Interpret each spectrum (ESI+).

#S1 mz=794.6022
VS (over 50%) | 184.074
S (15 to 50%) | 605.549 [C39H73O4+], 606.552 [C35H77NO4P+], 607.562, 735.530 [C43H76O7P+], 794.602 [C46H85NO7P+ (precursor)]
M (4 to 15%) | 146.981, 185.078, 265.251 [C18H33O+], 589.559 [C39H73O3+], 736.532, 737.540 [C43H78O7P+]
W (up to 4%) | 95.086, 186.084, 339.290, 353.289, 590.559, 608.562, 611.539, 655.571, 790.629
Which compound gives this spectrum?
Likely formula C46H84NO7P ([M+H]+, ion C46H85NO7P+). This scan alone may not settle the call. It comes off at 567 s.

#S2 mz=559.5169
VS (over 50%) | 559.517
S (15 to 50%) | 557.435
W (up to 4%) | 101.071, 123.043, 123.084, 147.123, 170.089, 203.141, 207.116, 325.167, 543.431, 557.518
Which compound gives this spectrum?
Tentative composition C34H68N2NaO2+. Another ion of the same compound would help confirm this. It comes off at 602 s.

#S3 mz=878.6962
VS (over 50%) | 184.074
S (15 to 50%) | 878.695
M (4 to 15%) | 146.982 [C4H4O4P+], 185.078, 817.607, 820.628, 876.690
W (up to 4%) | 604.550, 693.625, 818.621, 819.620, 874.669, 875.674
Best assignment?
Likely formula C52H96NO7P ([M+H]+, ion C52H97NO7P+). It comes off at 577 s.

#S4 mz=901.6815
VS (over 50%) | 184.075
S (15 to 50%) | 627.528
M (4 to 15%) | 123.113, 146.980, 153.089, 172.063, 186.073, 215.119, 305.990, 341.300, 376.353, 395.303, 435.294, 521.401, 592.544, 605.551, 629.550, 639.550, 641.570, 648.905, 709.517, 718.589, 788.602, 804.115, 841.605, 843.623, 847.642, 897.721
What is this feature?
A weak lead: PC O-46:8, C54H94NO7P, [M+H]+. What was isolated is the M+1 isotope of that ion. It comes off at 562 s.

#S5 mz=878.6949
VS (over 50%) | 184.075
M (4 to 15%) | 185.077, 817.600, 819.630 [C49H88O7P+], 874.654, 876.685, 878.699 [C52H97NO7P+ (precursor)]
W (up to 4%) | 99.051, 109.106, 184.120, 223.148, 283.016, 603.537, 628.557
Identity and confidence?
Likely formula C52H96NO7P ([M+H]+, ion C52H97NO7P+). It comes off at 546 s.

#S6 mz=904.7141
VS (over 50%) | 184.072
S (15 to 50%) | 627.530, 628.542 [C37H75NO4P+], 629.544
M (4 to 15%) | 86.097 [C5H12N+], 123.117 [C9H15+], 184.136, 185.084, 186.076, 195.134, 267.162, 269.233, 287.240, 296.116, 333.285, 341.309, 534.296, 588.369, 588.558, 606.553 [C35H77NO4P+], 649.526, 701.670, 788.617, 839.455, 843.618, 845.625, 857.561, 902.693
Identity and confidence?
A weak lead: PC O-46:6, C54H98NO7P, [M+H]+. It comes off at 540 s.

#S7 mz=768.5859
VS (over 50%) | 184.074
M (4 to 15%) | 146.983 [C4H4O4P+], 563.533, 709.512 [C41H74O7P+], 710.520, 768.587 [C44H83NO7P+ (precursor)]
W (up to 4%) | 629.549, 711.518
What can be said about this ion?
Tentative composition C44H83NO7P+. Another ion of the same compound would help confirm this. It comes off at 565 s.

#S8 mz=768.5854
VS (over 50%) | 184.074
S (15 to 50%) | 709.511 [C41H74O7P+]
M (4 to 15%) | 146.983 [C4H4O4P+], 563.538 [C37H71O3+], 710.518, 768.585 [C44H83NO7P+ (precursor)]
W (up to 4%) | 164.010, 185.080, 564.539, 585.522, 629.550, 630.555
Which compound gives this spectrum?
Tentative composition C44H83NO7P+. This scan alone may not settle the call. It comes off at 536 s.

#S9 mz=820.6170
VS (over 50%) | 184.074
M (4 to 15%) | 185.079, 759.524, 763.559 [C45H80O7P+], 820.613 [C48H87NO7P+ (precursor)]
W (up to 4%) | 81.071, 146.983, 341.306, 631.561, 639.552, 761.541, 762.558, 765.564, 818.599
Which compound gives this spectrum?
A weak lead: PC O-40:6, C48H86NO7P, [M+H]+. This scan alone may not settle the call. It comes off at 563 s.

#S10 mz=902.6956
VS (over 50%) | 184.073
S (15 to 50%) | 627.537 [C41H71O4+]
M (4 to 15%) | 119.085 [C9H11+], 185.077, 325.001, 341.311, 508.218, 625.511, 626.480, 626.513, 701.486 [C42H70O6P+], 709.505, 770.601, 838.551, 843.648, 887.552, 887.660, 898.660, 900.672
W (up to 4%) | 389.302, 615.218
Identity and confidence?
A weak lead: PC O-46:7, C54H96NO7P, [M+H]+. This scan alone may not settle the call. It comes off at 581 s.

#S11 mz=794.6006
VS (over 50%) | 184.075
S (15 to 50%) | 605.549, 606.555, 735.528 [C41H77NaO7P+], 794.595 [C44H86NNaO7P+ (precursor)]
M (4 to 15%) | 86.098, 146.982 [C2H5NaO4P+], 185.080, 186.078, 589.551, 607.558, 611.530, 736.531, 737.537 [C41H79NaO7P+]
W (up to 4%) | 97.102, 265.253, 590.553, 591.564, 655.571, 790.638
What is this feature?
Tentative composition C44H86NNaO7P+. Likely class: Glycerophospholipids. It comes off at 599 s.

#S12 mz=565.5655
VS (over 50%) | 282.280 [C18H36NO+], 310.310 [C20H40NO+]
S (15 to 50%) | 281.296 [C18H37N2+], 309.322, 311.312, 327.334 [C20H43N2O+]
M (4 to 15%) | 81.074, 115.075 [C6H11O2+], 217.190 [C11H25N2O2+], 224.107, 283.244 [C21H31+], 283.286, 299.306 [C18H39N2O+], 327.381, 392.308, 545.375, 563.464, 565.568 [C36H73N2O2+ (precursor)]
Annotation?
[M+H]+ of C36H72N2O2; a weak lead is N-[2-(hexadecanoylamino)ethyl]octadecanamide, CCCCCCCCCCCCCCCCCC(=O)NCCNC(=O)CCCCCCCCCCCCCCC or something close to it. It comes off at 554 s.
Structure candidates for C36H72N2O2 [M+H]+, most likely first: N-[2-(hexadecanoylamino)ethyl]octadecanamide, CCCCCCCCCCCCCCCCCC(=O)NCCNC(=O)CCCCCCCCCCCCCCC 0.58 | other 0.42

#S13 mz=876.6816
VS (over 50%) | 184.074
M (4 to 15%) | 185.077, 601.513, 603.533 [C39H71O4+], 627.530, 817.600, 874.667, 876.689 [C52H95NO7P+ (precursor)]
W (up to 4%) | 146.984, 815.586, 818.606, 819.620, 820.629
Identity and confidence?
Likely formula C52H94NO7P ([M+H]+, ion C52H95NO7P+). It comes off at 529 s.

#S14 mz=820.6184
VS (over 50%) | 184.074
M (4 to 15%) | 146.984 [C4H4O4P+], 185.079, 186.076 [C8H12NO4+], 761.541 [C45H78O7P+], 763.552, 820.619 [C48H87NO7P+ (precursor)]
W (up to 4%) | 86.099, 125.004, 184.130, 262.044, 615.545, 616.575, 631.568, 633.580, 635.526, 681.620, 762.567, 818.609
Identity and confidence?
Likely the lipid PC O-40:6 (C48H86NO7P, [M+H]+). It comes off at 589 s.

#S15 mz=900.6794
VS (over 50%) | 184.074
S (15 to 50%) | 627.517, 900.674 [C54H95NO7P+ (precursor)]
M (4 to 15%) | 95.088, 100.054, 133.097, 151.046, 185.080, 325.273 [C20H37O3+], 369.243 [C24H33O3+], 395.329, 425.253, 475.173, 557.167, 566.581, 626.514, 638.547, 643.616, 693.627, 768.608, 774.592, 839.602, 845.649, 845.697, 853.469, 896.506, 898.682, 898.731
Best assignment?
A weak lead: PC O-46:8, C54H94NO7P, [M+H]+. This scan alone may not settle the call. It comes off at 565 s.

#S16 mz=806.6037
VS (over 50%) | 184.075
S (15 to 50%) | 185.076, 361.270 [C23H37O3+]
M (4 to 15%) | 146.981, 337.276, 363.292, 387.288 [C25H39O3+], 389.300, 605.555, 606.552 [C35H77NO4P+], 627.531 [C41H71O4+], 751.527, 802.664, 804.691
W (up to 4%) | 191.180, 198.123, 208.004, 237.110, 339.288, 365.286, 621.531, 625.525, 666.590, 668.608, 669.612, 749.560, 752.559, 804.584
Annotation?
Tentative composition C47H85NO7P+. Likely class: Glycerophospholipids. It comes off at 573 s.

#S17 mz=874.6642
VS (over 50%) | 184.074
M (4 to 15%) | 185.081 [C9H13O4+], 196.077 [C13H10NO+], 265.225, 668.611 [C41H83NO3P+], 813.582, 814.574, 815.585, 816.587 [C48H83NO7P+], 817.612 [C49H86O7P+], 818.620, 819.631 [C49H88O7P+], 872.660, 874.666
W (up to 4%) | 125.001, 179.180, 186.078, 218.268, 239.239, 452.157, 539.307, 601.521, 671.634, 812.569, 813.714, 814.627, 830.514, 871.668
Identity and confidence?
A weak lead: PC O-44:7, C52H92NO7P, [M+H]+. It comes off at 581 s.

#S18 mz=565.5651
VS (over 50%) | 282.278 [C18H36NO+], 310.312 [C20H40NO+]
S (15 to 50%) | 283.280, 311.312, 311.344 [C20H43N2+], 327.334 [C20H43N2O+]
M (4 to 15%) | 95.088, 97.068, 118.086 [C5H12NO2+], 121.103, 187.149 [C14H19+], 257.102, 271.155, 281.293 [C18H37N2+], 299.068, 299.301, 299.339 [C19H43N2+], 300.304, 313.371, 314.182, 328.342, 335.207, 337.153, 351.227, 403.831, 437.118, 535.157
What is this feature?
Tentative composition C36H73N2O2+. It comes off at 587 s.
Structure candidates for C36H72N2O2 [M+H]+, most likely first: N-[4-(hexadecanoylamino)butyl]hexadecanamide, CCCCCCCCCCCCCCCC(=O)NCCCCNC(=O)CCCCCCCCCCCCCCC 0.20 | N-[2-(hexadecanoylamino)ethyl]octadecanamide, CCCCCCCCCCCCCCCCCC(=O)NCCNC(=O)CCCCCCCCCCCCCCC 0.16 | other 0.64

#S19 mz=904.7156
VS (over 50%) | 184.073
S (15 to 50%) | 904.719 [C54H99NO7P+ (precursor)]
M (4 to 15%) | 97.101 [C7H13+], 265.099, 283.020, 607.558, 627.534 [C41H71O4+], 628.548, 629.546, 630.546 [C40H72NO4+], 742.551, 746.631, 889.535, 902.691
W (up to 4%) | 185.080, 203.173, 245.099, 326.159, 339.129, 341.309, 389.201, 627.233, 843.622, 845.621, 901.682
What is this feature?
Likely formula C54H98NO7P ([M+H]+, ion C54H99NO7P+). It comes off at 573 s.

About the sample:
Sample origin: Homo sapiens
Instrument: maXis
Sample metadata: blank or medium control
This injection: clinical group: cystic fibrosis; material: sputum; method: Bruker maXis Impact II, C18 reversed-phase LC-MS/MS; extract: ethyl acetate and methanol
Dataset: Longitudinal CF Sputum Samples
Repository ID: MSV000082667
